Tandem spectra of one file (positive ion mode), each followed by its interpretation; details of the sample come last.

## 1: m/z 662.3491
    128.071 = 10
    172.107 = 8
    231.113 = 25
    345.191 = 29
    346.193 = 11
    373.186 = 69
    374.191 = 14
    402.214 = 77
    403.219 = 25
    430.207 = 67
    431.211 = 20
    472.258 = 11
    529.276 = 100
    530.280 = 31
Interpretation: Small ions: 172.107 C7H14N3O2+, 128.071 C6H10NO2+. Elutes at 3.3 min.

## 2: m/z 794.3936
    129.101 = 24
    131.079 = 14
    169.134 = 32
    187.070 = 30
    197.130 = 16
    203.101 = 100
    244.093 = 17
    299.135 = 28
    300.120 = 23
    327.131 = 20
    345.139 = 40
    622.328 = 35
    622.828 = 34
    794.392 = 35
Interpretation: Small ions: 169.134 C9H17N2O+. Elutes at 3.3 min.

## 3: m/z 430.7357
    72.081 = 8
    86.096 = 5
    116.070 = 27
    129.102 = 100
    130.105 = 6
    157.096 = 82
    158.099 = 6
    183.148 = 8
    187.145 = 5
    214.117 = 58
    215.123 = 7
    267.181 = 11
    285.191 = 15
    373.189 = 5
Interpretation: Small ions: 116.070 C5H10NO2+, 86.096 C5H12N+, 72.081 C4H10N+. Elutes at 3.4 min.

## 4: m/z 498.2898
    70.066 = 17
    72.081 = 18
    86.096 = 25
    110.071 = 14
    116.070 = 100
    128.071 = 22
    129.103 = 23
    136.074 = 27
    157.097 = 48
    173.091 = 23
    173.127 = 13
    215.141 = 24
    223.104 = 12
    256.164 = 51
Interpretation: Best ion formula, uncertain: C23H40N5O7+. Class: Carboxylic acids and derivatives. This scan alone may not settle the call. Elutes at 3.4 min.
Peak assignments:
256.164 = C12H22N3O3+
215.141 = C13H17N3+•
173.127 = C8H17N2O2+
173.091 = C7H13N2O3+
157.097 = C7H13N2O2+
116.070 = C5H10NO2+
110.071 = C5H8N3+
86.096 = C5H12N+
72.081 = C4H10N+

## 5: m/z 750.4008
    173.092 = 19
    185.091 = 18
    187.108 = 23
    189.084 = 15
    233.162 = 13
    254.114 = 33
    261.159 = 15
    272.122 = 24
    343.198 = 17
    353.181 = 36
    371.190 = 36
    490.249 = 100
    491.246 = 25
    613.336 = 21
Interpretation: Unknown. Elutes at 3.7 min.

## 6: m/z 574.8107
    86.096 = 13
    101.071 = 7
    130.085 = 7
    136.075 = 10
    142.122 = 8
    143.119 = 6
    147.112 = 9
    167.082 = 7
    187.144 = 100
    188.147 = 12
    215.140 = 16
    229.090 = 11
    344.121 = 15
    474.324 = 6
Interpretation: Small ions: 147.112 C6H15N2O2+, 101.071 C4H9N2O+, 86.096 C5H12N+. Elutes at 3.9 min.

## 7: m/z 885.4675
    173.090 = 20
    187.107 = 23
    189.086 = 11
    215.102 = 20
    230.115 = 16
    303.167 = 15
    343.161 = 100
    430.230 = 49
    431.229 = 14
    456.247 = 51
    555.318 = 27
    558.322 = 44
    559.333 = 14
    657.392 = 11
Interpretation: Unassigned. Elutes at 4.0 min.

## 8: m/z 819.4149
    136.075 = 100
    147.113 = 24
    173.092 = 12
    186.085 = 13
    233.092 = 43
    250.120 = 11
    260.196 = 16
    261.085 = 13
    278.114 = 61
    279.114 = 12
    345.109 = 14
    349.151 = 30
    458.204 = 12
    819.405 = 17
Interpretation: Small ions: 136.075 C8H10NO+. Elutes at 4.1 min.

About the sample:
Organism or sample type: Acinonyx jubatus
Instrument: maXis
Health: healthy
Method: C18 positive ESI maXis
Material: feces
Treatment: diet change to new meat diet
Time: Pre-transition
Study: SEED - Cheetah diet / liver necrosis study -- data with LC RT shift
